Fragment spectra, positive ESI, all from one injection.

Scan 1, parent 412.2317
strong (>30%): 175.0779 203.0714 [C12H11O3+] 217.1238 [C14H17O2+] 221.0827 [C12H13O4+] 245.1183
medium (5-30%): 114.1311 131.0890 147.0828 147.1190 149.0975 [C10H13O+] 159.0831 171.1181 [C13H15+] 177.0933 [C11H13O2+] 181.1020 [C14H13+] 189.1343 199.1121 [C14H15O+] 203.1098 204.0723 218.1326 222.0858 227.0853 227.1091 237.1339 [C10H21O6+] 263.1279 [C15H19O4+] 268.1003 281.1382 [C15H21O5+] 349.2311 355.1381
Result: The ion is C21H34NO7+. This scan alone may not settle the call. (p = 0.92). Retention 216 s.

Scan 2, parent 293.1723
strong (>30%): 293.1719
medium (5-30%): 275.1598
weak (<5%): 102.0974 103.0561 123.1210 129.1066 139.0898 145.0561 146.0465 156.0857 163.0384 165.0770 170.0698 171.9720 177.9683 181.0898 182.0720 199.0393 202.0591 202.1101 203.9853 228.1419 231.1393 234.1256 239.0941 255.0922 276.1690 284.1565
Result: Ion formula probably C15H26NaO4+. This scan alone may not settle the call. Retention 167 s.

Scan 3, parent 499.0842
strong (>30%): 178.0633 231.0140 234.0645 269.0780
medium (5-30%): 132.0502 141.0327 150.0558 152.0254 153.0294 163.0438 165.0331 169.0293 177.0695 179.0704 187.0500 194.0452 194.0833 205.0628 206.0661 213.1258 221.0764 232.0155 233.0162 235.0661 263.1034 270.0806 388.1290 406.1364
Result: Likely calcium adduct ion: CaC16H24N2O12Na+. (p = 0.50). Retention 182 s.

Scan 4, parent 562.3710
strong (>30%): 100.1174 114.1314 120.0848 175.1179 185.1053 [C7H13N4O2+] 233.1658 [C14H21N2O+] 302.2190 [C13H28N5O3+] 388.2578 [C17H34N5O5+] 562.3697 [C28H48N7O5+ (precursor)]
medium (5-30%): 101.1219 115.1384 178.0561 186.1096 217.1160 221.0820 234.1135 [C13H16NO3+] 234.1644 [C15H22O2+•] 243.1725 [C12H23N2O3+] 253.1702 [C17H21N2+] 254.1602 257.0915 257.1225 260.1103 261.1084 [C8H15N5O5+•] 261.1598 267.1132 [C16H15N2O2+] 285.1985 [C18H25N2O+] 295.1896 [C13H23N6O2+]
Result: Ion formula probably C28H48N7O5+. (p = 0.69). Retention 212 s.

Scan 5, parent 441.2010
strong (>30%): 145.0313 177.0565 [C10H9O3+ feruloyl acylium]
medium (5-30%): 117.0385 178.0591 265.1535
weak (<5%): 146.0360 149.0624 179.0631 221.0824 248.1281 411.1201
Result: [M+H]+ of C24H28N2O6, probably Diferuloyl putrescine, COc1cc(C=CC(=O)NCCCCNC(=O)C=Cc2ccc(O)c(OC)c2)ccc1O. Likely class: Cinnamic acids and derivatives. (p = 0.85). Retention 224 s.
Ranked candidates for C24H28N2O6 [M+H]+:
- Diferuloyl putrescine, COc1cc(C=CC(=O)NCCCCNC(=O)C=Cc2ccc(O)c(OC)c2)ccc1O, p=0.85
- other, p=0.15

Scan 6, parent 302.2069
strong (>30%): 143.1204 145.0522 [C9H7NO+•] 202.1104 [C12H14N2O+•] 216.1236 [C10H18NO4+ (C4H10N2 lost)]
medium (5-30%): 99.0512 102.0955 105.0755 114.1356 115.0442 120.0857 123.1224 124.1239 128.0967 131.0581 137.0276 145.1010 [C11H13+] 146.1248 149.0963 [C10H13O+] 149.9711 189.1286 [C13H17O+] 201.1324 207.0945 215.1393 [C10H19N2O3+ (C4H9NO lost)] 217.1212 [C9H17N2O4+ (C5H11N lost)] 218.1595 228.1247 [C11H18NO4+ (C3H10N2 lost)] 232.0824 241.1277
Result: C14H28N3O4+; most likely C14H27N3O4 as [M+H]+. No structure assigned. This scan alone may not settle the call. (p = 0.84). Retention 181 s.
Ranked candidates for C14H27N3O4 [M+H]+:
- Gly-Ile-Ile, CCC(C)C(NC(=O)C(NC(=O)CN)C(C)CC)C(=O)O, p=0.11
- Gly-Ile-Leu, CCC(C)C(NC(=O)CN)C(=O)NC(CC(C)C)C(=O)O, p=0.08
- Gly-Leu-Leu, CC(C)CC(NC(=O)C(CC(C)C)NC(=O)CN)C(=O)O, p=0.07
- Gly-Leu-Ile, CCC(C)C(NC(=O)C(CC(C)C)NC(=O)CN)C(=O)O, p=0.06
- Ala-Val-Ile, CCC(C)C(NC(=O)C(NC(=O)C(C)N)C(C)C)C(=O)O, p=0.04
- other, p=0.64

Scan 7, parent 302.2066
strong (>30%): 102.0965 132.1047 143.1210 145.0521 [C9H7NO+•] 159.0666 [C7H11O4+] 202.1087 [C9H16NO4+] 216.1252 [C10H18NO4+ (C4H10N2 lost)]
medium (5-30%): 95.0826 99.0501 116.0764 123.1221 145.1016 [C11H13+] 173.0975 [C12H13O+] 183.1188 189.1274 [C13H17O+] 190.1246 [C12H16NO+] 193.0827 200.1113 202.0636 203.0691 215.1130 217.1306 218.1222 227.1423 237.1601 [C13H21N2O2+ (CH7NO2 lost)] 245.1590 246.1229 302.2041
Result: C14H28N3O4+; most likely C14H27N3O4 as [M+H]+. No structure assigned. This scan alone may not settle the call. (p = 0.77). Retention 177 s.
Ranked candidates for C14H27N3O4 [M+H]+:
- Gly-Ile-Ile, CCC(C)C(NC(=O)C(NC(=O)CN)C(C)CC)C(=O)O, p=0.11
- Gly-Ile-Leu, CCC(C)C(NC(=O)CN)C(=O)NC(CC(C)C)C(=O)O, p=0.08
- Gly-Leu-Ile, CCC(C)C(NC(=O)C(CC(C)C)NC(=O)CN)C(=O)O, p=0.08
- Gly-Leu-Leu, CC(C)CC(NC(=O)C(CC(C)C)NC(=O)CN)C(=O)O, p=0.04
- Ala-Val-Ile, CCC(C)C(NC(=O)C(NC(=O)C(C)N)C(C)C)C(=O)O, p=0.03
- other, p=0.66

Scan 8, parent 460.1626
strong (>30%): 130.0534 203.0701 [C12H11O3+] 217.1239 [C14H17O2+] 221.0827 [C12H13O4+] 235.0451 245.1164
medium (5-30%): 131.0891 [C7H15S+] 143.0873 [C11H11+] 145.1051 [C8H17S+] 149.0996 [C7H17OS+] 157.1052 [C9H17S+] 159.0831 171.1205 [C10H19S+] 173.1308 175.0752 [C11H11O2+] 177.0935 189.1294 [C13H17O+] 199.1100 201.1316 [C11H21OS+] 203.1009 215.1066 [C14H15O2+] 227.1077 [C15H15O2+] 228.1150 231.0886 [C10H15O6+] 249.0986 [C10H17O7+] 263.1285 [C15H19O4+] 277.0875 [C18H13O3+] 295.0964 [C18H15O4+]
Result: Ion formula probably C20H30NO9S+. (p = 0.51). Retention 170 s.

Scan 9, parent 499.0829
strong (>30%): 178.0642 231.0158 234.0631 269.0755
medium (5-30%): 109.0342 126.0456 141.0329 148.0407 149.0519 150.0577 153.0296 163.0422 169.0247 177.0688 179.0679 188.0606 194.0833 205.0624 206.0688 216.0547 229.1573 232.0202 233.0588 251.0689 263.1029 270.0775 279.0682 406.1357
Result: Likely calcium adduct ion: CaC16H24N2O12Na+. (p = 0.50). Retention 182 s.

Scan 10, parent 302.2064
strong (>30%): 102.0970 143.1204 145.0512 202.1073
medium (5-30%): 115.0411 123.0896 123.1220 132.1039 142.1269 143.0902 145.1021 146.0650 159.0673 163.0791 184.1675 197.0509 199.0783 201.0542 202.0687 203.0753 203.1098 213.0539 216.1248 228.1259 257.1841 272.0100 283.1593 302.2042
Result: The ion is C14H28N3O4+. This scan alone may not settle the call. Much of the strong signal is not assigned to this ion. Retention 179 s.

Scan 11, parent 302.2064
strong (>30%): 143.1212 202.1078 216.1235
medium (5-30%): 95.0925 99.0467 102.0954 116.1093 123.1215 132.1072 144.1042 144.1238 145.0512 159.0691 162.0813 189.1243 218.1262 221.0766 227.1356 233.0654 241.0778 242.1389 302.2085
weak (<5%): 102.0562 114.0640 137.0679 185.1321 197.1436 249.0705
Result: The ion is C14H28N3O4+. This scan alone may not settle the call. Much of the strong signal is not assigned to this ion. Retention 173 s.

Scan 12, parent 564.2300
strong (>30%): 221.0808 245.1172 432.1873
medium (5-30%): 152.0577 [C5H6N5O+] 203.0714 [C12H11O3+] 217.1211 [C9H17N2O4+] 222.0857 235.1309 [C9H19N2O5+] 246.1205 263.1250 [C10H19N2O6+] 281.1386 414.1761 [C19H28NO9+] 415.1871 433.1902
weak (<5%): 120.0839 199.1072 201.1209 203.1082 218.1261 221.1199 227.1105 282.1409 293.1320 293.1753 [C17H25O4+] 297.0992 396.1898 434.1862 564.2348 [C25H34N5O10+ (precursor)]
Result: Ion formula probably C25H34N5O10+. (p = 0.79). Retention 172 s.

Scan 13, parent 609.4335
strong (>30%): 183.1503 [C10H19N2O+] 211.1462 [C11H19N2O2+] 221.0815 [C12H13O4+] 245.1175 324.2285
medium (5-30%): 157.1027 [C12H13+] 166.0945 184.1569 [C8H18N5+] 199.1111 199.1466 [C10H19N2O2+] 201.1624 [C10H21N2O2+] 203.0726 [C12H11O3+] 203.1029 [C8H15N2O4+] 204.0762 212.1492 217.1214 [C10H13N6+] 222.0861 235.1233 [C16H15N2+] 246.1241 [C13H16N3O2+] 263.1252 264.1305 266.0781 [C11H12N3O5+] 281.1333 [C22H17+] 289.1497 325.2286 [C21H29N2O+] 341.1865 [C15H25N4O5+] 409.2820 410.2830 [C22H38N2O5+•]
Result: C31H57N6O6+; most likely C31H56N6O6 as [M+H]+. No structure assigned. This scan alone may not settle the call. (p = 0.77). Retention 225 s.

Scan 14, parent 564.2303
strong (>30%): 221.0815 [C12H13O4+] 432.1868
medium (5-30%): 152.0590 [C7H8N2O2+•] 203.0736 217.1217 [C12H15N3O+•] 222.0847 235.1326 245.1187 [C15H17O3+] 246.1217 263.1277 281.1381 414.1779 433.1890
weak (<5%): 171.1185 175.0767 189.1275 199.1126 [C14H15O+] 201.1279 203.1090 218.1278 221.1169 223.0894 227.1044 264.1325 282.1391 396.1686 415.1793 434.1909
Result: Ion formula probably C25H34N5O10+. (p = 0.79). Retention 174 s.

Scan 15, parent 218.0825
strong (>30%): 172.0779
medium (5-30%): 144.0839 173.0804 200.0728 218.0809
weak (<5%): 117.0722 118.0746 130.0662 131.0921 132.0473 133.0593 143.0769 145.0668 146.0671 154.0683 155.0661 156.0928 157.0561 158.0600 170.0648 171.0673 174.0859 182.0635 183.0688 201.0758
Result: Precursor loses CH2O2 to 172.0779, C2H2O3 to 144.0839. Formula candidates: C12H12NO3+ (37% of fragment height). Top candidate: [M+H]+ of C12H11NO3. If C12H12NO3+: main product ions: 200.0728 C12H10NO2+, 172.0779 C11H10NO+. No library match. Retention 195 s.

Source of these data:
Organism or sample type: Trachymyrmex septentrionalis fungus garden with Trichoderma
MS platform: impact
Sample metadata: material: fungus garden; treatment: Trichoderma sp. JKS1884; extract: dichloromethane-methanol 2:1
Project: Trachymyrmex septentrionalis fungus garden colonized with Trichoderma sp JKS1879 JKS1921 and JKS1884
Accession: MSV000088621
